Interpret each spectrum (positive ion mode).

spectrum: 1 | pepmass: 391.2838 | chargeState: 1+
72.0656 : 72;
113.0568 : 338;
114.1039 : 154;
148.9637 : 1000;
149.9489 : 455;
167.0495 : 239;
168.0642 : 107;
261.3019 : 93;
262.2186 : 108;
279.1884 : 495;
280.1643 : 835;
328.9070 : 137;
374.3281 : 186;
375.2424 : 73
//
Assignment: Tentative composition C24H39O4+. This scan alone may not settle the call. Some main peaks are unassigned, so the spectrum may be mixed. Eluted at 12.3 min.

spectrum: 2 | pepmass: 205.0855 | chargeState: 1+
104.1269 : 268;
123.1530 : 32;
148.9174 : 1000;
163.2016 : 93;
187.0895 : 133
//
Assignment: Tentative composition C12H13O3+. This scan alone may not settle the call. Some main peaks are unassigned, so the spectrum may be mixed. Eluted at 12.4 min.

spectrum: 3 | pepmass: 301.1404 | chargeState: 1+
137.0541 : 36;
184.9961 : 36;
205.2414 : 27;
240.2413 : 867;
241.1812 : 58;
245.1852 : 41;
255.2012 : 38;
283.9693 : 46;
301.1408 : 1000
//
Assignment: Ion formula C16H22NaO4+; adduct and structure open. This scan alone may not settle the call. Eluted at 12.5 min.

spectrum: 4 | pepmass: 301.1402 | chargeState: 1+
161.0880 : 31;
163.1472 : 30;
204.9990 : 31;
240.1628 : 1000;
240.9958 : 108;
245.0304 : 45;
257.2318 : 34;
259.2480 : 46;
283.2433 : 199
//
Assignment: Ion formula C16H22NaO4+; adduct and structure open. Another ion of the same compound would help confirm this. Eluted at 12.7 min.

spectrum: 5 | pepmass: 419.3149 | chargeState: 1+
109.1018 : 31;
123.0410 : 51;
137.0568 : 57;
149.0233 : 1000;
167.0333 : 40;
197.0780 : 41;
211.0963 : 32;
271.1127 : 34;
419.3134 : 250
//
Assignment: [M+H]+ of C26H42O4; a weak lead is Diisononyl phthalate, CC(C)CCCCCCOC(=O)c1ccccc1C(=O)OCCCCCCC(C)C or something close to it. Likely class: Benzene and substituted derivatives. Eluted at 12.9 min.
Ranked candidates for C26H42O4 [M+H]+: Diisononyl phthalate, CC(C)CCCCCCOC(=O)c1ccccc1C(=O)OCCCCCCC(C)C: 0.62; Octyl decyl phthalate, CCCCCCCCCCOC(=O)c1ccccc1C(=O)OCCCCCCCC: 0.03; Dinonyl phthalate, CCCCCCCCCOC(=O)c1ccccc1C(=O)OCCCCCCCCC: 0.03; none of these: 0.32
Fragment ions: 419.3134 C26H43O4+ precursor; 167.0333 C8H7O4+; 149.0233 C8H5O3+

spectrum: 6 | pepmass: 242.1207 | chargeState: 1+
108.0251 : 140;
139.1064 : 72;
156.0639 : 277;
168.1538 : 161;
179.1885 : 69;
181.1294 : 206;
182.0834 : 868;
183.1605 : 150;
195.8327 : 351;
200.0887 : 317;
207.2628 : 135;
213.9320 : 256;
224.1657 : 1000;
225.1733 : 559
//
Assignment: Formula: undetermined. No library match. Eluted at 12.9 min.

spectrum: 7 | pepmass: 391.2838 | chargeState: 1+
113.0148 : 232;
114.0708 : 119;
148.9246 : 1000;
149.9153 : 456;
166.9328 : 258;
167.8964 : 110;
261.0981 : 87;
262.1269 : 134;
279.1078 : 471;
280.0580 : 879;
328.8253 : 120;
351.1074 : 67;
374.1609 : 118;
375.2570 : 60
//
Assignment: Tentative composition C24H39O4+. This scan alone may not settle the call. Some main peaks are unassigned, so the spectrum may be mixed. Eluted at 13.0 min.

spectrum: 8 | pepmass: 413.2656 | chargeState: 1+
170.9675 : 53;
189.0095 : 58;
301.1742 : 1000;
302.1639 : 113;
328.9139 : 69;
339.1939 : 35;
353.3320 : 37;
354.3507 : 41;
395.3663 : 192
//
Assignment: Tentative composition C24H38NaO4+. Eluted at 13.0 min.

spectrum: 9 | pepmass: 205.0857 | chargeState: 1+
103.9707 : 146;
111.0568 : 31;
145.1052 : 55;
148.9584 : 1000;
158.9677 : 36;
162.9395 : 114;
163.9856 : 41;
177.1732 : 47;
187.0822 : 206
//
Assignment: Tentative composition C12H13O3+. This scan alone may not settle the call. Some main peaks are unassigned, so the spectrum may be mixed. Eluted at 13.0 min.

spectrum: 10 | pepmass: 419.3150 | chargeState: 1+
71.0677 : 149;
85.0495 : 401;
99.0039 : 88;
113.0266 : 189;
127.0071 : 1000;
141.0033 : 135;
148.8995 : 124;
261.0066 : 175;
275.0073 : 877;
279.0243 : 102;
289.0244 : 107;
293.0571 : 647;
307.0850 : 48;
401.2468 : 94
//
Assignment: Ion formula C26H43O4+; adduct and structure open. This scan alone may not settle the call. Some main peaks are unassigned, so the spectrum may be mixed. Eluted at 13.1 min.

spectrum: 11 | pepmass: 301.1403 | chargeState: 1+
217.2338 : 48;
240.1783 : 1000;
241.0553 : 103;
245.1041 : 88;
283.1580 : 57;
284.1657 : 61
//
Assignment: Ion formula C16H22NaO4+; adduct and structure open. Another ion of the same compound would help confirm this. Eluted at 13.1 min.

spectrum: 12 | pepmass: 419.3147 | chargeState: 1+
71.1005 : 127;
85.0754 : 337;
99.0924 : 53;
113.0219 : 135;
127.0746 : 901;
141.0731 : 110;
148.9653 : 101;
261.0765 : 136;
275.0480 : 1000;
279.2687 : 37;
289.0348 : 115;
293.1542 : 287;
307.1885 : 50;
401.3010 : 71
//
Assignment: Tentative composition C26H43O4+. Some main peaks are unassigned, so the spectrum may be mixed. Eluted at 13.3 min.

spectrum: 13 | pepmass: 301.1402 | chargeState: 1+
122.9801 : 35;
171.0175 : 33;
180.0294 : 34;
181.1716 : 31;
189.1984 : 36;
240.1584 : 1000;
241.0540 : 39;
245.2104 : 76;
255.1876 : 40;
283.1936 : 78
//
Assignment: Ion formula C16H22NaO4+; adduct and structure open. Another ion of the same compound would help confirm this. Eluted at 13.3 min.

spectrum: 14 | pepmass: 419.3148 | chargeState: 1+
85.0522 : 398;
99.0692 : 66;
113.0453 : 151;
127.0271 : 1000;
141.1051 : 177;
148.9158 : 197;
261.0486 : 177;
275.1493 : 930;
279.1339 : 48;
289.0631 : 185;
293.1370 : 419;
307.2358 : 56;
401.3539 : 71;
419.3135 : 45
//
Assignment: Ion formula C26H43O4+; adduct and structure open. This scan alone may not settle the call. Some main peaks are unassigned, so the spectrum may be mixed. Eluted at 13.4 min.

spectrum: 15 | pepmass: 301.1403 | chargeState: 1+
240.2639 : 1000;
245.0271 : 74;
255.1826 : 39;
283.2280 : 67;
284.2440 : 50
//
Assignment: Tentative composition C16H22NaO4+. Another ion of the same compound would help confirm this. Eluted at 13.4 min.

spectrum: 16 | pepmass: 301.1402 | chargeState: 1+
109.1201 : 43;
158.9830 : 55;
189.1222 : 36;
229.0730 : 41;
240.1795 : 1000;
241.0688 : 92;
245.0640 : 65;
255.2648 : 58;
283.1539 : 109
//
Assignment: Ion formula C16H22NaO4+; adduct and structure open. Another ion of the same compound would help confirm this. Eluted at 13.6 min.

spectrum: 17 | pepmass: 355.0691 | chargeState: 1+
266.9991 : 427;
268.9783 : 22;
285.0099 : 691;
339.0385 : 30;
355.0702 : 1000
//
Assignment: Likely siloxane background ion. Eluted at 13.6 min.

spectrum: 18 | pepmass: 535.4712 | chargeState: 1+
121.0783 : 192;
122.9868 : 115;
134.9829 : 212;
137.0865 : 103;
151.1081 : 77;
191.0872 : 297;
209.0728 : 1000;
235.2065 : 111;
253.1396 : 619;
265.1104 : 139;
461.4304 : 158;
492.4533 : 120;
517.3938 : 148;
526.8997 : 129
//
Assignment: Ion formula C34H63O4+; adduct and structure open. This scan alone may not settle the call. Eluted at 13.8 min.

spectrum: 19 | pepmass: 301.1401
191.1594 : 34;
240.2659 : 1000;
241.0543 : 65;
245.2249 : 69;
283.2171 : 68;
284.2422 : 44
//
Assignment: Ion formula C16H22NaO4+; adduct and structure open. Another ion of the same compound would help confirm this. Eluted at 13.8 min.

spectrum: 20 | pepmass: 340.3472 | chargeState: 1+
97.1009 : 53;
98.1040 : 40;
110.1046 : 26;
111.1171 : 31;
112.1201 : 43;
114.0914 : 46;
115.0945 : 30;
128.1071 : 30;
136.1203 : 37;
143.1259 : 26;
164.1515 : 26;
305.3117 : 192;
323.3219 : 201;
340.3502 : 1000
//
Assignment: Precursor loses NH3 to 323.3219, H2O + NH3 to 305.3117. Small ions: 128.1071 C7H14NO+, 114.0914 C6H12NO+, 111.1171 C8H15+, 97.1009 C7H13+. Formula: undetermined. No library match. Eluted at 13.9 min.

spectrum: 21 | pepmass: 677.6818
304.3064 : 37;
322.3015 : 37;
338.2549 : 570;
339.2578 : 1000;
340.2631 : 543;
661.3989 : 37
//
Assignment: Tentative composition C44H87N2O2+. The selected precursor is its M+2 isotope peak. Eluted at 13.9 min.

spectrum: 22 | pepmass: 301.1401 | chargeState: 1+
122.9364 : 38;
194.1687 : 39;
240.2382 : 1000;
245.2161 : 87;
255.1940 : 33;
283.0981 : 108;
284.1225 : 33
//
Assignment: Ion formula C16H22NaO4+; adduct and structure open. Another ion of the same compound would help confirm this. Eluted at 14.0 min.

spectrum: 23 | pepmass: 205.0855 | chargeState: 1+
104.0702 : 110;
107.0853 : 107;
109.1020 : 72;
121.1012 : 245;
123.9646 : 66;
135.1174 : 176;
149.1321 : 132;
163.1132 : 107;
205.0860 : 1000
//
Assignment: Ion formula C12H13O3+; adduct and structure open. This scan alone may not settle the call. Eluted at 14.0 min.

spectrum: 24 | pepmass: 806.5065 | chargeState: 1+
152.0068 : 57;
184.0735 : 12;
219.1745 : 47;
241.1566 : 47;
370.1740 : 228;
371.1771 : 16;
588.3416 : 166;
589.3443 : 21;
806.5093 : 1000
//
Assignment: [M+Na]+ of C48H69N3O6; a weak lead is CC(C)Cc1cc(Cn2c(=O)n(Cc3cc(CC(C)C)c(O)c(C(C)(C)C)c3)c(=O)n(Cc3cc(CC(C)C)c(O)c(C(C)(C)C)c3)c2=O)cc(C(C)(C)C)c1O or something close to it. Likely class: Benzene and substituted derivatives. Eluted at 14.0 min.
Ranked candidates for C48H69N3O6 [M+Na]+: Irganox 3114, CC(C)(C)c1cc(Cn2c(=O)n(Cc3cc(C(C)(C)C)c(O)c(C(C)(C)C)c3)c(=O)n(Cc3cc(C(C)(C)C)c(O)c(C(C)(C)C)c3)c2=O)cc(C(C)(C)C)c1O: 0.30; CC(C)Cc1cc(Cn2c(=O)n(Cc3cc(CC(C)C)c(O)c(C(C)(C)C)c3)c(=O)n(Cc3cc(CC(C)C)c(O)c(C(C)(C)C)c3)c2=O)cc(C(C)(C)C)c1O: 0.03; none of these: 0.67
Fragment ions: 806.5093 C48H69N3NaO6+ precursor; 370.1740 C18H25N3NaO4+; 241.1566 C15H22NaO+; 219.1745 C15H23O+; 184.0735 C10H11NNaO+; 152.0068 C3H3N3NaO3+

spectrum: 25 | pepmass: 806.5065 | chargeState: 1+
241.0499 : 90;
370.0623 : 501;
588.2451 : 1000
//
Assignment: Tentative composition C48H69N3NaO6+. This scan alone may not settle the call. Eluted at 14.0 min.

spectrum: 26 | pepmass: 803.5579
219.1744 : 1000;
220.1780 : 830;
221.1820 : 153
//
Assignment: [M+NH4]+ of C48H69N3O6; best candidate, uncertain: Irganox 3114, CC(C)(C)c1cc(Cn2c(=O)n(Cc3cc(C(C)(C)C)c(O)c(C(C)(C)C)c3)c(=O)n(Cc3cc(C(C)(C)C)c(O)c(C(C)(C)C)c3)c2=O)cc(C(C)(C)C)c1O. The selected precursor is its M+2 isotope peak. Eluted at 14.1 min.

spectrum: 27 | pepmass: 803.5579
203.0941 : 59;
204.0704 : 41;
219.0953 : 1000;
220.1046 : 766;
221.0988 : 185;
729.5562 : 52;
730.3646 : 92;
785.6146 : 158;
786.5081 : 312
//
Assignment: Tentative composition C48H73N4O6+. The selected precursor is its M+2 isotope peak. Eluted at 14.1 min.

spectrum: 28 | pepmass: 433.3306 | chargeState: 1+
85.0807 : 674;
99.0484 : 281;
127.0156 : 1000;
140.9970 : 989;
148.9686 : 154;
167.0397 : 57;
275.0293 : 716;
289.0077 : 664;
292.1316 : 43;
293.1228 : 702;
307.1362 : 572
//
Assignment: Tentative composition C27H45O4+. This scan alone may not settle the call. Some main peaks are unassigned, so the spectrum may be mixed. Eluted at 14.1 min.

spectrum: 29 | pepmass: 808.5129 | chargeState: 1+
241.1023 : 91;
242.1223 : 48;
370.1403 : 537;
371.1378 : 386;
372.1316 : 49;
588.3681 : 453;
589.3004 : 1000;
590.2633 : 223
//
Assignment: Ion C48H69N3NaO6+, likely [M+Na]+ of C48H69N3O6; structure open. The selected precursor is its M+2 isotope peak. Eluted at 14.1 min.

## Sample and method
Organism: Homo sapiens
Mass spectrometer: LTQ Velos ETD
Method: lipidomics LC-MS/MS positive mode
Material: cerebrospinal fluid
Clinical group: undiagnosed disease patient or family member
Dataset: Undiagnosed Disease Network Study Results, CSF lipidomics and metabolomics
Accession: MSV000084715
